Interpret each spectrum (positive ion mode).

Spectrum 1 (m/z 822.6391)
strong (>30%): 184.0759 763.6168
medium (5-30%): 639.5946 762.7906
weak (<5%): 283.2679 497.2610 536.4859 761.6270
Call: Tentative composition C48H89NO7P+. A better scan would help confirm this. RT 21.7 min.

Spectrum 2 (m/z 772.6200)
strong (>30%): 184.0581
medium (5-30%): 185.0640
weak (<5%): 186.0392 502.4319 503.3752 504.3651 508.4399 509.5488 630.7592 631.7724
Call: Tentative composition C44H87NO7P+. A better scan would help confirm this. RT 21.7 min.

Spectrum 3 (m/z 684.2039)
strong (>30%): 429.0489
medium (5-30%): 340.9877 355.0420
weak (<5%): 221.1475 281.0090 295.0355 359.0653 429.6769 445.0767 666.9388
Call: Reads as siloxane background ion. A better scan would help confirm this. RT 21.8 min.

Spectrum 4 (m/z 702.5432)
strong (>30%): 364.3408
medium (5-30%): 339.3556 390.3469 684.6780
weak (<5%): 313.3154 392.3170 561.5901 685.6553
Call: The ion is C39H77NO7P+. A better scan would help confirm this. Some main peaks are unassigned, so the spectrum may be mixed. RT 21.8 min.

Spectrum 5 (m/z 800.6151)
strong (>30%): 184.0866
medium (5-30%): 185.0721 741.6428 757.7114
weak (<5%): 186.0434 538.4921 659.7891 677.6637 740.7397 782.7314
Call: Tentative composition C45H87NO8P+. A better scan would help confirm this. RT 21.8 min.

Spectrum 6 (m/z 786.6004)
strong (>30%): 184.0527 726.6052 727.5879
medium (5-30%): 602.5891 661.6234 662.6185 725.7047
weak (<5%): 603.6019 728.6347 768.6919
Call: Tentative composition C44H85NO8P+. RT 21.8 min.

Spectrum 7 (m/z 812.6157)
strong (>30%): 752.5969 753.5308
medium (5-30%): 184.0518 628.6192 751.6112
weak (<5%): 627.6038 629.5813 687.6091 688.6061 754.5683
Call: Precursor loses C2H4O2 to 752.5969. Tentatively the lipid PC 38:3 (C46H86NO8P, [M+H]+). A better scan would help confirm this. RT 21.9 min.

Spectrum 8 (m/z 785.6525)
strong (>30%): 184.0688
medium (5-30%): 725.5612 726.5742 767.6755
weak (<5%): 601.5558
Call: The ion is C45H90N2O6P+. RT 22.0 min.

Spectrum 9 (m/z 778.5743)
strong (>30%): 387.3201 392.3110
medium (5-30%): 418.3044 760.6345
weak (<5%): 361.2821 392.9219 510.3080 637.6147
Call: The ion is C45H81NO7P+. A better scan would help confirm this. RT 22.0 min.

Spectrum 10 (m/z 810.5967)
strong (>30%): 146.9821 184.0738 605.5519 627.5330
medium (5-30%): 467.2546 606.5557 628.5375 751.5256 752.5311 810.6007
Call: Precursor loses C3H9N to 751.5256. The ion is C44H86NNaO8P+. A better scan would help confirm this. RT 22.0 min.

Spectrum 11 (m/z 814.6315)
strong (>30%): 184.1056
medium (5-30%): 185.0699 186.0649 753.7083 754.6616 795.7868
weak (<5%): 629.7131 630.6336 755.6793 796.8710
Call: The ion is C46H89NO8P+. A better scan would help confirm this. Some main peaks are unassigned, so the spectrum may be mixed. RT 22.1 min.

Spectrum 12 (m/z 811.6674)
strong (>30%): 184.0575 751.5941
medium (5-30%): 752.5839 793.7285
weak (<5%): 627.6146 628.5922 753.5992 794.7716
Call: The ion is C47H92N2O6P+. A better scan would help confirm this. Some main peaks are unassigned, so the spectrum may be mixed. RT 22.1 min.

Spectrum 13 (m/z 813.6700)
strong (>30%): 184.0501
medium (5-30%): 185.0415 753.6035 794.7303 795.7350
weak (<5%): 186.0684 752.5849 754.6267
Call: Tentatively the lipid SM 42:3;O2 (C47H91N2O6P, [M+H]+). The selected precursor is its M+2 isotope peak. RT 22.2 min.

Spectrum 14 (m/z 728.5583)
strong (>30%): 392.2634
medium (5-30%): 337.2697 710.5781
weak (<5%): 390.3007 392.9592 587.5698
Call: Tentative composition C41H79NO7P+. A better scan would help confirm this. RT 22.2 min.

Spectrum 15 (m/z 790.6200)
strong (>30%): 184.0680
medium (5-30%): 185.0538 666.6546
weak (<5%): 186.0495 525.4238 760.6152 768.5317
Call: Tentative composition C47H84NO8+. A better scan would help confirm this. Some main peaks are unassigned, so the spectrum may be mixed. RT 22.2 min.

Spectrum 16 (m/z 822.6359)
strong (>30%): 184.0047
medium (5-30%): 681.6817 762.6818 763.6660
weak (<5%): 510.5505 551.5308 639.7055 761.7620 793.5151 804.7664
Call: Tentative composition C48H89NO7P+. A better scan would help confirm this. RT 22.3 min.

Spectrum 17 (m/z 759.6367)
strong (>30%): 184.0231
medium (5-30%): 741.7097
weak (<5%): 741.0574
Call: Tentative composition C43H88N2O6P+. A better scan would help confirm this. RT 22.3 min.

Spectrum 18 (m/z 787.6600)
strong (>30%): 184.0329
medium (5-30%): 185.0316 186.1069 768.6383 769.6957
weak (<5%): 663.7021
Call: Tentative composition C45H90N2O6P+. The selected precursor is its M+2 isotope peak. RT 22.4 min.

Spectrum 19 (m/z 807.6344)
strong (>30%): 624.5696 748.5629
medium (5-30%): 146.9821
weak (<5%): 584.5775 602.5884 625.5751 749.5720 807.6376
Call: Precursor loses C3H9N to 748.5629. Tentatively the lipid SM 40:2;O2 (C45H89N2O6P, [M+Na]+). RT 22.4 min.

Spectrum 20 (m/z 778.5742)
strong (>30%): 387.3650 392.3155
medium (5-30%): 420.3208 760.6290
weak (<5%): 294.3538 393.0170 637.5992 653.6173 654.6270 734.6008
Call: Tentative composition C45H81NO7P+. RT 22.4 min.

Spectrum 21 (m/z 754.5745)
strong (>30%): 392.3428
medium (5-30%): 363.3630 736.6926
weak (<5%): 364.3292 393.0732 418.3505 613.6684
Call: The ion is C43H81NO7P+. Likely class: Glycerophospholipids. A better scan would help confirm this. RT 22.4 min.

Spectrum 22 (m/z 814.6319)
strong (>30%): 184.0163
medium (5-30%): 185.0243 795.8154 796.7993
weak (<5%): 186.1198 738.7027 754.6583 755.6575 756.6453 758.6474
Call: Probably PC 38:2, C46H88NO8P, as [M+H]+. RT 22.5 min.

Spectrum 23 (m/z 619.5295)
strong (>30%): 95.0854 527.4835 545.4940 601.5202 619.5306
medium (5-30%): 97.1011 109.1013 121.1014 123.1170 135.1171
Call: Precursor loses H2O to 601.5202. Likely formula C39H70O5 ([M+H]+, ion C39H71O5+). RT 22.6 min.

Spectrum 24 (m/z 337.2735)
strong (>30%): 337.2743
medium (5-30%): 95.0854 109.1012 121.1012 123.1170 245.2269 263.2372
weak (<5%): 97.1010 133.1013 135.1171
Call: Fragments: 263.2372 C18H31O+, 123.1170 C9H15+, 109.1012 C8H13+, 95.0854 C7H11+. Tentatively the lipid MG 18:2 (C21H38O4, [M+H-H2O]+). RT 22.6 min.

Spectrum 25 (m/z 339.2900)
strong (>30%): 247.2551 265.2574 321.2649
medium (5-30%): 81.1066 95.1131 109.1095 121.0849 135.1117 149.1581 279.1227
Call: Tentative composition C21H39O3+. A better scan would help confirm this. RT 22.6 min.

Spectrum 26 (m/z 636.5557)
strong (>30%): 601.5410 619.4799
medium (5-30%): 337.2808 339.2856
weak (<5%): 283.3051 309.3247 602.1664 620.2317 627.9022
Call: Tentative composition C39H74NO5+. Some main peaks are unassigned, so the spectrum may be mixed. RT 22.6 min.

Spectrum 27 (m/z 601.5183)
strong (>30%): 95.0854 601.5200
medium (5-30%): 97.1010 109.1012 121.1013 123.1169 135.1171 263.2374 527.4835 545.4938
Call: Fragment formulas: 545.4938 C36H65O3+, 121.1013 C9H13+, 109.1012 C8H13+, 95.0854 C7H11+. Tentative composition C39H69O4+. RT 22.6 min.

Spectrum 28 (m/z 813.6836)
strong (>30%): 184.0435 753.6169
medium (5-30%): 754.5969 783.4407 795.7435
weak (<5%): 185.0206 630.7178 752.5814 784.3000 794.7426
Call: Likely formula C47H93N2O6P ([M+H]+, ion C47H94N2O6P+). RT 22.7 min.

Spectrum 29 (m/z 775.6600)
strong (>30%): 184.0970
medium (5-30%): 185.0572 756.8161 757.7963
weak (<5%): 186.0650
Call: Tentatively the lipid PE-Cer 42:1;O2 (C44H89N2O6P, [M+H]+). The selected precursor is its M+2 isotope peak. RT 22.7 min.

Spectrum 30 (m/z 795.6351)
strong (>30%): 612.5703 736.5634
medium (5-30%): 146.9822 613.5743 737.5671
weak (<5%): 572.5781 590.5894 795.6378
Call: Precursor loses C3H9N to 736.5634. Likely formula C44H89N2O6P ([M+Na]+, ion C44H89N2NaO6P+). Likely class: Sphingolipids. RT 22.7 min.

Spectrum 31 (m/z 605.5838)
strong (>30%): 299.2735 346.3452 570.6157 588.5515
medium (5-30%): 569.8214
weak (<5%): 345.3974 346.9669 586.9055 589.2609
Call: Reads as inorganic or metal-containing ion. A better scan would help confirm this. RT 22.7 min.

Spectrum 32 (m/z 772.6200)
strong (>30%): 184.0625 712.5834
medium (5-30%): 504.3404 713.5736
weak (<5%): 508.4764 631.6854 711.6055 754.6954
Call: Tentative composition C44H87NO7P+. Some main peaks are unassigned, so the spectrum may be mixed. RT 22.7 min.

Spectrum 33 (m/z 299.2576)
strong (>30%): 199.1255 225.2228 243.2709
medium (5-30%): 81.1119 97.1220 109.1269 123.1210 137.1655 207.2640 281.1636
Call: Tentative composition C18H35O3+. A better scan would help confirm this. RT 22.7 min.

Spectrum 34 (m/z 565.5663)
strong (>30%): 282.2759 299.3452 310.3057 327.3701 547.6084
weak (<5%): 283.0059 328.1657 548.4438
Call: The ion is C36H73N2O2+. A better scan would help confirm this. Some main peaks are unassigned, so the spectrum may be mixed. RT 22.8 min.

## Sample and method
Species: Homo sapiens
Acquired on: LTQ Velos ETD
Preparation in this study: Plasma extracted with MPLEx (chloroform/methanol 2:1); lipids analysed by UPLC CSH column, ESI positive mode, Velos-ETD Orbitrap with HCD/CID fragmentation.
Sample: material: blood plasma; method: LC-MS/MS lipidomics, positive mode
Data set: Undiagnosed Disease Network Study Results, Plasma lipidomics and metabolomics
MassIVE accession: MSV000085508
